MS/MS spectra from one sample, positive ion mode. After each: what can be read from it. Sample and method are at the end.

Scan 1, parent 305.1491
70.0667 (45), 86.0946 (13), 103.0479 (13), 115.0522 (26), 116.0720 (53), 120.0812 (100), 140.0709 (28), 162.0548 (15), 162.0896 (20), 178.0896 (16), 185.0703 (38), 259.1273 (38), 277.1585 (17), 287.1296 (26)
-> Likely formula C16H20N2O4 ([M+H]+, ion C16H21N2O4+). Class: Carboxylic acids and derivatives. RT 747 s.
Possible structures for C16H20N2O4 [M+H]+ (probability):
  CC(=O)NC(Cc1ccccc1)C(=O)N1CCCC1C(=O)O, p=0.18
  COC(=O)C=CCNC(=O)C(Cc1ccccc1)NC(C)=O, p=0.06
  C=CCC(NC(C)=O)C(=O)NC(Cc1ccccc1)C(=O)O, p=0.06
  C=CCC(NC(=O)C(Cc1ccccc1)NC(C)=O)C(=O)O, p=0.05
  something else, p=0.65
Peaks:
  185.0703 = C11H9N2O+
  162.0548 = C9H8NO2+
  140.0709 = C7H10NO2+
  120.0812 = C8H10N+
  116.0720 = C5H10NO2+

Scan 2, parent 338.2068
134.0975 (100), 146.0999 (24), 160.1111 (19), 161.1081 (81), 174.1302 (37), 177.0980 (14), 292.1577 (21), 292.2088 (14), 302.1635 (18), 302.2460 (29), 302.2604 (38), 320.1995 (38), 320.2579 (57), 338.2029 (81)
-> Low-mass fragments fit 134.0975 C9H12N+. RT 747 s.

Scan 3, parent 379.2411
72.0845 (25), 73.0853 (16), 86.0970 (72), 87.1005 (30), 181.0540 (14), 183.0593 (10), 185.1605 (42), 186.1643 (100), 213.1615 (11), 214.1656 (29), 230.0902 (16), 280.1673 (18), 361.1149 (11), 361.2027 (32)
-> Low-mass fragments fit 86.0970 C5H12N+. Possible markers: 86.0970 (leucine or isoleucine immonium). RT 747 s.

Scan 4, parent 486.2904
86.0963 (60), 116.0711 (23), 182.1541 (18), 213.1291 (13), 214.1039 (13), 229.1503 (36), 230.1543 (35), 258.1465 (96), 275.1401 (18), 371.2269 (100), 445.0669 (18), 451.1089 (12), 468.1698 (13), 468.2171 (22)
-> Tentative composition C22H40N5O7+. RT 747 s.
Peaks:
  258.1465 = C11H20N3O4+
  230.1543 = C15H20NO+
  214.1039 = C5H16N3O6+
  213.1291 = C15H17O+
  182.1541 = C11H20NO+
  116.0711 = C5H10NO2+
  86.0963 = C5H12N+

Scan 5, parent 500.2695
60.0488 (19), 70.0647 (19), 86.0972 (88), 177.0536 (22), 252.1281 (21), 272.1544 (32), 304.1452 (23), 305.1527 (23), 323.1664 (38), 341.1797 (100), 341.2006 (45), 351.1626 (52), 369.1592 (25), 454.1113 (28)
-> Low-mass fragments fit 86.0972 C5H12N+, 70.0647 C4H8N+. Possible markers: 86.0972 (leucine or isoleucine immonium), 70.0647 (proline immonium). RT 747 s.

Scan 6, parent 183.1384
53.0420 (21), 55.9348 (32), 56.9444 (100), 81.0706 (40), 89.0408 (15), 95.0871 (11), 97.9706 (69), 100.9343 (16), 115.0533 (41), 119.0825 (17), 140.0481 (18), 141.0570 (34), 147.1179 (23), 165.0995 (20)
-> Losses from the precursor: 2 H2O to 147.1179. Low-mass fragments fit 81.0706 C6H9+. RT 748 s.

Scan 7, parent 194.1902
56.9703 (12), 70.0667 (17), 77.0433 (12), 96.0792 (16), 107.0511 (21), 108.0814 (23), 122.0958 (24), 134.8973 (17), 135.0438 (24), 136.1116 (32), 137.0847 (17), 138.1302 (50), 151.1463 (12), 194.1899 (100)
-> Likely formula C13H23N ([M+H]+, ion C13H24N+). Much of the strong signal is not assigned to this ion. RT 748 s.

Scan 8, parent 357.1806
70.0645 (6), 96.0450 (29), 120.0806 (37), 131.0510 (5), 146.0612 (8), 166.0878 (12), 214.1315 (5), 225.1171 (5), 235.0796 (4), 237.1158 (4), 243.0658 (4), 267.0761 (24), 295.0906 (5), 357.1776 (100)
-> Low-mass fragments fit 166.0878 C9H12NO2+, 120.0806 C8H10N+, 70.0645 C4H8N+. Possible markers: 120.0806 (phenylalanine immonium), 70.0645 (proline immonium). RT 748 s.

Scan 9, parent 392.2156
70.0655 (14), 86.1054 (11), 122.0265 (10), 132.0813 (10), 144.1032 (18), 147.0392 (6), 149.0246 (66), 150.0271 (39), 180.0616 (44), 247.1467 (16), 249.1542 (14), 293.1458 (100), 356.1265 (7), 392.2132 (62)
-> Low-mass fragments fit 144.1032 C7H14NO2+, 132.0813 C9H10N+, 70.0655 C4H8N+. RT 748 s.

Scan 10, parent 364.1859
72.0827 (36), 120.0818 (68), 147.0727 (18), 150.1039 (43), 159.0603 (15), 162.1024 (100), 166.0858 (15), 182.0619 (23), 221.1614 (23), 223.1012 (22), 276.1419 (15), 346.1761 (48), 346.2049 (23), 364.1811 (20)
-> Losses from the precursor: H2O to 346.1761. Low-mass fragments fit 162.1024 C9H12N3+, 120.0818 C8H10N+. Possible markers: 120.0818 (phenylalanine immonium). RT 749 s.

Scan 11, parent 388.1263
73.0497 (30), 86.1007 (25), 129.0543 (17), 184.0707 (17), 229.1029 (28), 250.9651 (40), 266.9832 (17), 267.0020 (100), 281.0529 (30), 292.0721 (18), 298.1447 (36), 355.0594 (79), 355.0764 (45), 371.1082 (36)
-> Not annotated. RT 749 s.

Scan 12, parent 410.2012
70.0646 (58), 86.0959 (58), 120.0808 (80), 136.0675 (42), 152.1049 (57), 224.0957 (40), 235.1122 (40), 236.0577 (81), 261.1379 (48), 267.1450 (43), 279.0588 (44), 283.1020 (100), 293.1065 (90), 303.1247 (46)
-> Losses from the precursor: C12H20O10 to 86.0959. Low-mass fragments fit 120.0808 C8H10N+, 86.0959 C5H12N+, 70.0646 C4H8N+. Possible markers: 120.0808 (phenylalanine immonium), 86.0959 (leucine or isoleucine immonium), 70.0646 (proline immonium). RT 749 s.

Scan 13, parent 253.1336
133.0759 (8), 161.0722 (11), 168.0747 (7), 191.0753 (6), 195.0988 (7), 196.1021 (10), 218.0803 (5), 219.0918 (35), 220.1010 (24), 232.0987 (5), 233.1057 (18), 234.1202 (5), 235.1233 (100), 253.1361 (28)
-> Likely formula C16H16N2O ([M+H]+, ion C16H17N2O+). RT 750 s.
Peaks:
  253.1361 = C16H17N2O+ precursor
  235.1233 = C16H15N2+
  220.1010 = C15H12N2+•
  219.0918 = C15H11N2+
  161.0722 = C9H9N2O+
  133.0759 = C8H9N2+

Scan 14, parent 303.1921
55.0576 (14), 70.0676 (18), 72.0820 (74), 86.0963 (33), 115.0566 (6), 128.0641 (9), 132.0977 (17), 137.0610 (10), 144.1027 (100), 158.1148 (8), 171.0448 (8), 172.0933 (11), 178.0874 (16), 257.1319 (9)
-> Tentative composition C14H27N2O5+. Class: Carboxylic acids and derivatives. RT 750 s.
Peaks:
  144.1027 = C7H14NO2+
  137.0610 = C8H9O2+
  86.0963 = C5H12N+
  72.0820 = C4H10N+

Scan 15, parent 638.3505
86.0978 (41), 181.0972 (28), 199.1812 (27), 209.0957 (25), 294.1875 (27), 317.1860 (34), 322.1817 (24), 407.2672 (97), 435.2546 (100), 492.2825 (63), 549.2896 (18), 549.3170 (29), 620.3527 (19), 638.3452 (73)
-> Low-mass fragments fit 86.0978 C5H12N+. Possible markers: 86.0978 (leucine or isoleucine immonium). RT 750 s.

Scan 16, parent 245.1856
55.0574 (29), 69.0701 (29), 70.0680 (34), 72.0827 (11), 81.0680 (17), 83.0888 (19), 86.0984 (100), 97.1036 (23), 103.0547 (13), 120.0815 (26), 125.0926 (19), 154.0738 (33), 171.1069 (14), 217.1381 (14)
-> Tentative composition C12H25N2O3+. Much of the strong signal is not assigned to this ion. RT 751 s.

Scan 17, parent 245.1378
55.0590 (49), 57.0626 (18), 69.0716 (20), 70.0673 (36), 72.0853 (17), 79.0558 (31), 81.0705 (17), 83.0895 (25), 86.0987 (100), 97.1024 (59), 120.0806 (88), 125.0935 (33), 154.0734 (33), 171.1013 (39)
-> Low-mass fragments fit 120.0806 C8H10N+, 97.1024 C7H13+, 81.0705 C6H9+. Possible markers: 120.0806 (phenylalanine immonium). RT 752 s.

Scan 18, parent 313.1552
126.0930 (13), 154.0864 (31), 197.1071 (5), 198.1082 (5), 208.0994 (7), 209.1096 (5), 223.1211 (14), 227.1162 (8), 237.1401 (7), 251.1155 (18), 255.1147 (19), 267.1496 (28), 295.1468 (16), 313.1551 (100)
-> Likely formula C18H20N2O3 ([M+H]+, ion C18H21N2O3+). RT 752 s.
Possible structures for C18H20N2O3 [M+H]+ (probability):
  CCCC1(CC(=O)O)OCCc2c1[nH]c1c(C)ccc(C#N)c21, p=0.16
  something else, p=0.84
Peaks:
  313.1551 = C18H21N2O3+ precursor
  295.1468 = C18H19N2O2+
  267.1496 = C17H19N2O+
  255.1147 = C15H15N2O2+
  237.1401 = C16H17N2+
  223.1211 = C12H17NO3+•
  208.0994 = C14H12N2+•
  197.1071 = C13H13N2+
  154.0864 = C8H12NO2+

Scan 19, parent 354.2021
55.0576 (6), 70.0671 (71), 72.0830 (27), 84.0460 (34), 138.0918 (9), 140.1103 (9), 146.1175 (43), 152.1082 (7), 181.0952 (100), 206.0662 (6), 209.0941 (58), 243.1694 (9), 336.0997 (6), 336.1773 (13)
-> Likely formula C17H27N3O5 ([M+H]+, ion C17H28N3O5+). RT 752 s.
Peaks:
  243.1694 = C12H23N2O3+
  209.0941 = C10H13N2O3+
  152.1082 = C9H14NO+
  146.1175 = C7H16NO2+
  138.0918 = C8H12NO+

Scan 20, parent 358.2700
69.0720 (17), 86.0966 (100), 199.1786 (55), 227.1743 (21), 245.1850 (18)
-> Likely formula C18H35N3O4 ([M+H]+, ion C18H36N3O4+). RT 753 s.
Possible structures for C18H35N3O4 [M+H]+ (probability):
  Leu-leu-leu, CC(C)CC(N)C(=O)NC(CC(C)C)C(=O)NC(CC(C)C)C(=O)O, p=0.15
  Ile-Ile-Ile, CCC(C)C(N)C(=O)NC(C(=O)NC(C(=O)O)C(C)CC)C(C)CC, p=0.04
  something else, p=0.81
Peaks:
  245.1850 = C12H25N2O3+
  86.0966 = C5H12N+

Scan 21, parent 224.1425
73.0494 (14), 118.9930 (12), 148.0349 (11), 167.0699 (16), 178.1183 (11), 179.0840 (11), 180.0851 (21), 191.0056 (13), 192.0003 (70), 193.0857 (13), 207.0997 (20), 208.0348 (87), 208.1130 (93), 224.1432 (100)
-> Composition C16H18N+; not identified further. Much of the strong signal is not assigned to this ion. RT 754 s.

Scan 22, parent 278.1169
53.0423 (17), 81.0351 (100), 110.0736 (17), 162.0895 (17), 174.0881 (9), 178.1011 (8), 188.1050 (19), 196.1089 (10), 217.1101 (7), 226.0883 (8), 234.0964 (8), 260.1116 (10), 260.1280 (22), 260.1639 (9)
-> Tentative composition C18H16NO2+. Much of the strong signal is not assigned to this ion. RT 754 s.

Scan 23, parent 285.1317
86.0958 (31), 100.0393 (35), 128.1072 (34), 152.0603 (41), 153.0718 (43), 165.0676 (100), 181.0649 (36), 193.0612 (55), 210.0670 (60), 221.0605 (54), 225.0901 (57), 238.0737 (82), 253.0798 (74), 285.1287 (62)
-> Low-mass fragments fit 100.0393 C4H6NO2+, 86.0958 C5H12N+. Possible markers: 86.0958 (leucine or isoleucine immonium). RT 754 s.

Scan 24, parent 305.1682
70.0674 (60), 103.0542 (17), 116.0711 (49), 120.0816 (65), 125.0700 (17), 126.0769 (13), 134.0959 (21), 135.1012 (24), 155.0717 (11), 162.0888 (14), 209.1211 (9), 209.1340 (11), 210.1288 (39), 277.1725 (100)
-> Likely formula C16H21N3O3 ([M+H]+, ion C16H22N3O3+). What was isolated is the M+1 isotope of that ion. RT 755 s.

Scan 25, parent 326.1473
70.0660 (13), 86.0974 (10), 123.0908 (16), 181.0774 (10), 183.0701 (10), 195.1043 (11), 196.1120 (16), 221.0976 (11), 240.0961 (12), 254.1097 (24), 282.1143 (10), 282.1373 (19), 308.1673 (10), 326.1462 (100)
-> Likely formula C16H21N3O3 ([M+Na]+, ion C16H21N3NaO3+). Another ion of the same compound would help confirm this. RT 755 s.
Peaks:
  326.1462 = C16H21N3NaO3+ precursor
  196.1120 = C14H14N+
  195.1043 = C14H13N+•
  181.0774 = C12H9N2+
  123.0908 = C7H11N2+
  86.0974 = C5H12N+
  70.0660 = C4H8N+

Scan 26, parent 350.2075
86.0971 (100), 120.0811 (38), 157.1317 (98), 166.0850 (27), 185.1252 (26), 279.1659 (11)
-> Low-mass fragments fit 120.0811 C8H10N+, 86.0971 C5H12N+. Possible markers: 120.0811 (phenylalanine immonium), 86.0971 (leucine or isoleucine immonium). RT 755 s.

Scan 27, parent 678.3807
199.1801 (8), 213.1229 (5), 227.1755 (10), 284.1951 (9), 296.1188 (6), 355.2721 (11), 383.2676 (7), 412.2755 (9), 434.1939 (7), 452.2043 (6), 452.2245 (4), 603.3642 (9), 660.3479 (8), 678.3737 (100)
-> Not annotated. RT 755 s.

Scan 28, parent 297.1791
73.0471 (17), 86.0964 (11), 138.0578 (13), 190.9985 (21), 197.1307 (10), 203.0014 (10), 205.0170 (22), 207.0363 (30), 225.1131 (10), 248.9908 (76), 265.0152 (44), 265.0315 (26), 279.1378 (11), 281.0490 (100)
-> Likely siloxane background ion. RT 756 s.

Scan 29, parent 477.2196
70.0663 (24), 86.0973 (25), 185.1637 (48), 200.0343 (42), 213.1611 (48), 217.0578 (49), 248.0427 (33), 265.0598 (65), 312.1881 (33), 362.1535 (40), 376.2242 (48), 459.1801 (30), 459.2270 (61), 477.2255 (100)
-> Low-mass fragments fit 86.0973 C5H12N+, 70.0663 C4H8N+. Possible markers: 86.0973 (leucine or isoleucine immonium), 70.0663 (proline immonium). RT 756 s.

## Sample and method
Source given for the study: vinegar
MS platform: Agilent 5977B,  TripleTOF5600
Material: commercial vinegar
Title: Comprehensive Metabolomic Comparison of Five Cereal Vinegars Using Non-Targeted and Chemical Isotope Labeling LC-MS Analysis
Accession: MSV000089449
